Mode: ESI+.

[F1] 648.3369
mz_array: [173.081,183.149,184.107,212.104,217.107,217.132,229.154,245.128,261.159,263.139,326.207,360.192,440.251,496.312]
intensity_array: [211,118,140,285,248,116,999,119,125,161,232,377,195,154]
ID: Ion C35H46N5O7+, likely [M+H]+ of C35H45N5O7; structure open. A better scan would help confirm this. Confidence 0.75. Retention 6.0 min.
Peak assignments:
229.154 C11H21N2O3+
217.132 C13H17N2O+
184.107 C8H14N3O2+
183.149 C10H19N2O+

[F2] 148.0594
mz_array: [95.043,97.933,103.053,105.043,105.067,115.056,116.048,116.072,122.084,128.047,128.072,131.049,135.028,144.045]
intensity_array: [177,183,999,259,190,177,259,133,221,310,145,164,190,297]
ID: Not annotated. Retention 3.9 min.

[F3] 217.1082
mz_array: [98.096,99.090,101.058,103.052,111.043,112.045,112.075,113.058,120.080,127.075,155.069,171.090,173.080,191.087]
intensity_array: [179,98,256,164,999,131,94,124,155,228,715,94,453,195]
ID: Low-mass fragments fit 99.090 C5H11N2+, 98.096 C6H12N+. Retention 4.6 min.

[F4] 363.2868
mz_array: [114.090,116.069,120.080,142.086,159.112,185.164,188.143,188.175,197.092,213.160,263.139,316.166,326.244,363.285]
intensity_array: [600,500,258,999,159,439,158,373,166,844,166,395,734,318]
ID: Low-mass fragments fit 116.069 C5H10NO2+. Retention 5.3 min.

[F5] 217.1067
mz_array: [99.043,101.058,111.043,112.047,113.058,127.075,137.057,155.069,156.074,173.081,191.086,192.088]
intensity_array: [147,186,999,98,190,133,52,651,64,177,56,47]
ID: Tentatively Lactone G (AA-DEG), O=C1CCCCC(=O)OCCOCCO1 or a related isomer (C10H16O5, [M+H]+). Confidence 0.53. Retention 5.7 min.
Ranked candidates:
0.15 Lactone G (AA-DEG), O=C1CCCCC(=O)OCCOCCO1 as [M+H]+
0.15 bis(2-hydroxyethyl) hexanedioate, O=C(CCCCC(=O)OCCO)OCCO as [M+H-H2O]+
0.70 not listed
Peak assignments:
173.081 C8H13O4+ loss of C2H4O
155.069 C8H11O3+ loss of C2H6O2
137.057 C8H9O2+ loss of C2H8O3
127.075 C7H11O2+ loss of C3H6O3
113.058 C6H9O2+ loss of C4H8O3
111.043 C6H7O2+ loss of C4H10O3
101.058 C5H9O2+ loss of C5H8O3
99.043 C5H7O2+ loss of C5H10O3

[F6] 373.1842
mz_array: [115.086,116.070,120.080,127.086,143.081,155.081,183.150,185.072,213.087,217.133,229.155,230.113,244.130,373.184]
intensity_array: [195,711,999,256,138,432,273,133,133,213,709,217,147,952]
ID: Low-mass fragments fit 116.070 C5H10NO2+, 115.086 C5H11N2O+. Formula candidates: C19H25N4O4+, score 0.24. Retention 5.2 min.

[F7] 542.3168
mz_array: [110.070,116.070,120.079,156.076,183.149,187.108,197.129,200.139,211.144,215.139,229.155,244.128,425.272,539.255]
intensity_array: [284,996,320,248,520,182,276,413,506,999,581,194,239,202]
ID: Low-mass fragments fit 116.070 C5H10NO2+. Retention 5.5 min.

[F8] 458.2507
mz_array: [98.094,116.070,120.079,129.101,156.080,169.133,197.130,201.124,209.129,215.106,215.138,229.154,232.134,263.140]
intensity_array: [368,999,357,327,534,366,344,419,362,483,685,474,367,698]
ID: Best ion formula, uncertain: C22H32N7O4+. A better scan would help confirm this. Confidence 0.64. Retention 5.3 min.
Peak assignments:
232.134 C14H18NO2+
229.154 C11H21N2O3+
215.138 C10H19N2O3+
215.106 C14H15O2+
209.129 C11H17N2O2+
201.124 C9H17N2O3+
197.130 C15H17+
169.133 C9H17N2O+
156.080 C11H10N+
129.101 C6H13N2O+
116.070 C5H10NO2+
98.094 C6H12N+

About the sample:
Species: Photorhabdus or Xenorhabdus
Instrument: impact
Study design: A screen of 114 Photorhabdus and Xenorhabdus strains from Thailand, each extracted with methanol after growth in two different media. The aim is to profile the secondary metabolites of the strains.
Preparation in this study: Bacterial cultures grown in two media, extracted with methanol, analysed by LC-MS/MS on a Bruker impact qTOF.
Material: bacterial culture extract
Extract: methanol
Method: Bruker impact qTOF LC-MS/MS
Dataset: PhotoXeno Thai screen
MassIVE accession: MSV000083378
